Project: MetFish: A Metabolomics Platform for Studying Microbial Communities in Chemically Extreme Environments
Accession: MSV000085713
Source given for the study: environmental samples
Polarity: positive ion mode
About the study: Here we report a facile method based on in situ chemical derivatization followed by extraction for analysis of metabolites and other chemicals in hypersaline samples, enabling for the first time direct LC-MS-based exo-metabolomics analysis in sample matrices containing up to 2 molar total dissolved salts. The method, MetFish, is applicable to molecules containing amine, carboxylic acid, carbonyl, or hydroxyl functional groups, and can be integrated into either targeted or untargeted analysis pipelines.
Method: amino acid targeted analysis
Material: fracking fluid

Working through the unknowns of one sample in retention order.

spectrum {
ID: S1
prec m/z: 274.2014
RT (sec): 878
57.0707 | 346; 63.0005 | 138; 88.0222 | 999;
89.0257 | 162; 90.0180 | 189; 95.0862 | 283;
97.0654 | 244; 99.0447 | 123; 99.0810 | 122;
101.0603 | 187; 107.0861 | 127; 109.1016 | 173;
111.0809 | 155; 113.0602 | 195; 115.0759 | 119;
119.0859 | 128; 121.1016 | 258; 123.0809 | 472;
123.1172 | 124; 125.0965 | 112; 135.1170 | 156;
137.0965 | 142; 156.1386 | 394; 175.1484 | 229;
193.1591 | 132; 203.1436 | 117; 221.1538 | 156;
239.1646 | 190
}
Mass differences fit H2O + NH3 to 239.1646. By mass alone: 125.0965 C8H13O+, 123.1172 C9H15+, 115.0759 C6H11O2+, 113.0602 C6H9O2+, 111.0809 C7H11O+, 109.1016 C8H13+, 101.0603 C5H9O2+, 99.0810 C6H11O+, 99.0447 C5H7O2+, 97.0654 C6H9O+, 95.0862 C7H11+, 57.0707 C4H9+. No confident formula. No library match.

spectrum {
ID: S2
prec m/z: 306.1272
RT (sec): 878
57.0707 | 41 C4H9+; 88.0222 | 54 C3H6NS+; 95.0862 | 41 C7H11+;
97.0655 | 76 C6H9O+; 101.0603 | 46 C5H9O2+; 111.0810 | 42 C7H11O+ (loss of C8H9N3OS);
113.0602 | 102 C6H9O2+ (loss of C9H11N3S); 123.0809 | 51 C8H11O+ (loss of C7H9N3OS); 154.0654 | 45;
155.0733 | 160 C11H9N+•; 156.0766 | 48; 157.0891 | 80;
160.0760 | 48 C10H10NO+ (loss of C5H10N2OS); 170.0967 | 58; 171.1045 | 291;
172.1127 | 152 C12H14N+ (loss of C3H6N2O2S); 173.1163 | 50; 174.0917 | 162;
203.0944 | 197 C12H13NO2+•; 204.0980 | 42; 223.1556 | 76;
241.9242 | 197; 259.9346 | 121; 264.9399 | 54;
289.2028 | 54; 291.1042 | 819 C14H17N3O2S+•; 292.1065 | 114;
306.1274 | 999 C15H20N3O2S+ precursor
}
Ion C15H20N3O2S+, likely [M+H]+ of C15H19N3O2S; structure open. A better scan would help confirm this.
Structure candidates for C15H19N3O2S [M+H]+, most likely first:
0.42 CC(C)=NNS(=O)(=O)c1cccc2c(N(C)C)cccc12
0.03 CCC=NNS(=O)(=O)c1cccc2c(N(C)C)cccc12
0.55 something else

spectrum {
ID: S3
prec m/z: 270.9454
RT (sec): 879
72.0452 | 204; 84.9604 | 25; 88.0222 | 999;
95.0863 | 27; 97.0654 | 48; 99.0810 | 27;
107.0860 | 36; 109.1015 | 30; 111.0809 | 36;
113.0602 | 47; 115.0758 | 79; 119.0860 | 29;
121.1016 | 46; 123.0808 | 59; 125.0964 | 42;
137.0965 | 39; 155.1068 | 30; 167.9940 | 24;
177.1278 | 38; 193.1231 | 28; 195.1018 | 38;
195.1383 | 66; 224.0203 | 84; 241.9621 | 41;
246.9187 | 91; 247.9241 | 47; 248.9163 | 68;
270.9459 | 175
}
No confident formula. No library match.

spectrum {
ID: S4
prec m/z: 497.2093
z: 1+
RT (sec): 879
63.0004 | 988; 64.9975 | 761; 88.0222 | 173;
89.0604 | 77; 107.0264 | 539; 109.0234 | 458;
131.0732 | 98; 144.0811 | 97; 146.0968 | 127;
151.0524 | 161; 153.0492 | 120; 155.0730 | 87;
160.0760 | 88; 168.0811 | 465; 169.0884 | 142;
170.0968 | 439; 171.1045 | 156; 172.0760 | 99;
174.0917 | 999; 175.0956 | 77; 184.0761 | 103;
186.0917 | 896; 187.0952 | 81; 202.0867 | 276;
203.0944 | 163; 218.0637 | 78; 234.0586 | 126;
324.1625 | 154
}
By mass alone: 146.0968 C10H12N+, 144.0811 C10H10N+, 89.0604 C4H9O2+. No confident formula. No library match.

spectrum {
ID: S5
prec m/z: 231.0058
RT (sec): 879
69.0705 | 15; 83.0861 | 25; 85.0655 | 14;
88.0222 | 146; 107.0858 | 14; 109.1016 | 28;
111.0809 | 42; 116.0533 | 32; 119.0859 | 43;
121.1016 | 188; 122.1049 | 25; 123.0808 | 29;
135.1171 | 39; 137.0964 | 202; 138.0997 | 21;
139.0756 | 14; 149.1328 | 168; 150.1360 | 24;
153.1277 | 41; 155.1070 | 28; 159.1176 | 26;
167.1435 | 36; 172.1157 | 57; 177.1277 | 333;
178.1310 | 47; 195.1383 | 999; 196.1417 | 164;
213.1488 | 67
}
No confident formula. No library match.

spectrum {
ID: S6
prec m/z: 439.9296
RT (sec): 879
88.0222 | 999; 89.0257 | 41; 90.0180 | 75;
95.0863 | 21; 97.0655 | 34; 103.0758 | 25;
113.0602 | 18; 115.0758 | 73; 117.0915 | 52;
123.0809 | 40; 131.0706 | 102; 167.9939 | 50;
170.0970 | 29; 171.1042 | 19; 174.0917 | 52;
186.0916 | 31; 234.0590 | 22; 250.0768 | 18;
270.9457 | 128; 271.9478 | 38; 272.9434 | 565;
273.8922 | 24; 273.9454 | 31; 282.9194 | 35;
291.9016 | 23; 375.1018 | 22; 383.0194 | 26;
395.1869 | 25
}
By mass alone: 117.0915 C6H13O2+, 115.0758 C6H11O2+. No confident formula. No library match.

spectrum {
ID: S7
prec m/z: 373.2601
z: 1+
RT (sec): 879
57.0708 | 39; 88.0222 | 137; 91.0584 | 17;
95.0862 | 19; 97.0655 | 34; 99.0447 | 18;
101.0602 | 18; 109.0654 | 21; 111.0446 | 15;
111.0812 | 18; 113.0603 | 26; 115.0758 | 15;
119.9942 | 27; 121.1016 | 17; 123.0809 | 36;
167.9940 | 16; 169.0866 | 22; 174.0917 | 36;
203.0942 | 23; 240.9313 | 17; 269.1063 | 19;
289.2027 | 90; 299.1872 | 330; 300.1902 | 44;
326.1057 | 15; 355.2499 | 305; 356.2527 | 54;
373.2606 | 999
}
Mass differences fit H2O to 355.2499. By mass alone: 123.0809 C8H11O+, 121.1016 C9H13+, 113.0603 C6H9O2+, 111.0812 C7H11O+, 109.0654 C7H9O+, 101.0602 C5H9O2+, 99.0447 C5H7O2+, 97.0655 C6H9O+, 95.0862 C7H11+, 57.0708 C4H9+. No confident formula. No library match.

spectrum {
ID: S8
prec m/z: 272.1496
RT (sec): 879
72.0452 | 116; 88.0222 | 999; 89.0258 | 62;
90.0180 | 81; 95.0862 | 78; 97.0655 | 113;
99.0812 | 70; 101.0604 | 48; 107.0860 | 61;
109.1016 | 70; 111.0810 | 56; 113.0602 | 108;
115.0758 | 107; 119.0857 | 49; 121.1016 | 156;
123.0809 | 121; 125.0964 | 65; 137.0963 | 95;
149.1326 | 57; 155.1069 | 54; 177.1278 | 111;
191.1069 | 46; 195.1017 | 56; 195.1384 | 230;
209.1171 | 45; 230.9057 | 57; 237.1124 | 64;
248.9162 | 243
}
By mass alone: 123.0809 C8H11O+, 121.1016 C9H13+, 115.0758 C6H11O2+, 113.0602 C6H9O2+, 111.0810 C7H11O+, 109.1016 C8H13+, 107.0860 C8H11+, 99.0812 C6H11O+, 97.0655 C6H9O+, 95.0862 C7H11+, 72.0452 C3H6NO+. No confident formula. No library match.

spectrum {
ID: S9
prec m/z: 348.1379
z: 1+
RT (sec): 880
70.0659 | 59 C4H8N+; 88.0223 | 55 C3H6NS+; 97.0654 | 84 C6H9O+;
99.0448 | 59 C5H7O2+; 131.0497 | 67 C9H7O+; 146.0967 | 86 C10H12N+;
156.0806 | 54; 157.0890 | 158 C11H11N+•; 160.0759 | 61 C10H10NO+ (loss of C7H12N2O2S);
166.9860 | 66; 170.0968 | 999; 171.1045 | 871;
172.0760 | 240 C11H10NO+ (loss of C6H12N2O2S); 172.1082 | 80; 174.0917 | 765;
175.0955 | 70; 186.0917 | 253 C12H12NO+ (loss of C5H10N2O2S); 187.0949 | 56;
202.0866 | 163 C12H12NO2+ (loss of C5H10N2OS); 234.0586 | 644 C12H12NO2S+ (loss of C5H10N2O); 235.0624 | 84;
239.1547 | 60 C16H19N2+ (loss of CH3NO3S); 289.1010 | 173 C15H17N2O2S+ (loss of C2H5NO); 303.1167 | 559 C16H19N2O2S+ (loss of CH3NO);
304.1195 | 98; 319.0449 | 52; 333.0778 | 122;
348.1397 | 82 C17H22N3O3S+ precursor
}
[M+H]+ of C17H21N3O3S; a weak lead is CN(C)c1cccc2c(S(=O)(=O)N3CCCC3C(N)=O)cccc12 or something close to it. Class: Naphthalenes.
Structure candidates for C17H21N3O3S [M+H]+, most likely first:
0.27 CN(C)c1cccc2c(S(=O)(=O)N3CCCC3C(N)=O)cccc12
0.73 something else

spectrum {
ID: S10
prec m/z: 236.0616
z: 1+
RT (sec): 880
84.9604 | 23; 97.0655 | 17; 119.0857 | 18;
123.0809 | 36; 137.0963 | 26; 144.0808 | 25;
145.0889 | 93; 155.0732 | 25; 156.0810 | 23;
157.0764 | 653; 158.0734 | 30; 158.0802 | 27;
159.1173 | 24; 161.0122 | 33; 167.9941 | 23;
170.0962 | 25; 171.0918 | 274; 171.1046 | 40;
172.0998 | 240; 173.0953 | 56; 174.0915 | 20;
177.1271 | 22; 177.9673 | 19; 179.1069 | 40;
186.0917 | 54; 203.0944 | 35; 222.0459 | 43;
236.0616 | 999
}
By mass alone: 157.0764 C10H9N2+. No confident formula. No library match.

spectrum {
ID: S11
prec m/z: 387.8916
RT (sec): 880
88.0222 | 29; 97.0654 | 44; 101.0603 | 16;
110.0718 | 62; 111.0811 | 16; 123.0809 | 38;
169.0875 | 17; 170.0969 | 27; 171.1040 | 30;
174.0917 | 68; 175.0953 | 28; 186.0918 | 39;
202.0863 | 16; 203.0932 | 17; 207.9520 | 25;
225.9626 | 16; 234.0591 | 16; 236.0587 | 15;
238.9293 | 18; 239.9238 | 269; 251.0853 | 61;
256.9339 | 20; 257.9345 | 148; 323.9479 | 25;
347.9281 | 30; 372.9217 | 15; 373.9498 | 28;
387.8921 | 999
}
By mass alone: 169.0875 C9H13O3+, 123.0809 C8H11O+, 111.0811 C7H11O+, 110.0718 C5H8N3+, 101.0603 C5H9O2+, 97.0654 C6H9O+. Often a marker: 110.0718 (histidine immonium); isomers are possible. No confident formula. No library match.

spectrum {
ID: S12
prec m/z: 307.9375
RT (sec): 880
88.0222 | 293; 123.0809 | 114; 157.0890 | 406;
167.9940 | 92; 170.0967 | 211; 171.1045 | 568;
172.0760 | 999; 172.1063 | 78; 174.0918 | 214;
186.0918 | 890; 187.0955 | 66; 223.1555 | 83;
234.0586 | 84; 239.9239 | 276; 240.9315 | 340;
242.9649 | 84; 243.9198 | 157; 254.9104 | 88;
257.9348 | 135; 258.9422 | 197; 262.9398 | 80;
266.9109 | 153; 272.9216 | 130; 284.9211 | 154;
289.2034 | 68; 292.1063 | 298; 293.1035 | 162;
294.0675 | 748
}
No confident formula. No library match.

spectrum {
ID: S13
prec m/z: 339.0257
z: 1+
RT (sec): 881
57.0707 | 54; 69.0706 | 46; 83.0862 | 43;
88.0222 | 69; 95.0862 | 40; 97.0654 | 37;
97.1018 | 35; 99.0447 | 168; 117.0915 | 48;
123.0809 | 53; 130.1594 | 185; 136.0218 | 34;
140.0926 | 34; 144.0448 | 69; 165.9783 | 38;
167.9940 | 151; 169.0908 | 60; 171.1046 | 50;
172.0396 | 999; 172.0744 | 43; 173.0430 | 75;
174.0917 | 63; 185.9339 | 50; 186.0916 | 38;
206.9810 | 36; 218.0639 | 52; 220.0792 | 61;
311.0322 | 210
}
Mass differences fit CO to 311.0322. By mass alone: 130.1594 C8H20N+, 123.0809 C8H11O+, 99.0447 C5H7O2+, 57.0707 C4H9+. No confident formula. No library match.

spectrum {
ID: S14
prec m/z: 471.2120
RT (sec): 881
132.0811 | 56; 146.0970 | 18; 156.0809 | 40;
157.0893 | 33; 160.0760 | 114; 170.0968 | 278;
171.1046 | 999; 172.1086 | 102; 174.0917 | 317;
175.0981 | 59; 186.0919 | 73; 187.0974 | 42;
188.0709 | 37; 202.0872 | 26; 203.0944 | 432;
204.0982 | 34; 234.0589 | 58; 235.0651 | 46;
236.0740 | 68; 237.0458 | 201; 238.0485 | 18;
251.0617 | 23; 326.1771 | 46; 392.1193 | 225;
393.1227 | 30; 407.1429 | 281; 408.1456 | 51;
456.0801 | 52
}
By mass alone: 132.0811 C9H10N+. No confident formula. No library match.

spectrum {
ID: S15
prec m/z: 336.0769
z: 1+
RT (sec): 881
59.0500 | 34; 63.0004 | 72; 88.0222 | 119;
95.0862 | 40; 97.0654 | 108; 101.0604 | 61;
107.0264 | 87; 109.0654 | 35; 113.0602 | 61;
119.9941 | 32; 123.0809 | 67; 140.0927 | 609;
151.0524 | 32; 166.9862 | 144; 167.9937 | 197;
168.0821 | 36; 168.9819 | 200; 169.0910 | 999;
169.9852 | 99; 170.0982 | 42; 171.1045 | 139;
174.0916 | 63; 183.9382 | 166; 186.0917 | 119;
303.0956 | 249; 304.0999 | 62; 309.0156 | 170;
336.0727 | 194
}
By mass alone: 123.0809 C8H11O+, 113.0602 C6H9O2+, 101.0604 C5H9O2+, 97.0654 C6H9O+. No confident formula. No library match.
